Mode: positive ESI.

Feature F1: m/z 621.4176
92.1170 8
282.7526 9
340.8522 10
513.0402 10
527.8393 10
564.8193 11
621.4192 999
Composition C30H62NaO11+; not identified further. Another ion of the same compound would help confirm this. Retention time: 10.7 min.

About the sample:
Source: Vulcanidas insolatus
MS platform: Q Exactive
Preparation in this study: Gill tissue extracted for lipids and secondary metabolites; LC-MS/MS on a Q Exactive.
Material: gill tissue
Project: Bathymodiolus comp
MassIVE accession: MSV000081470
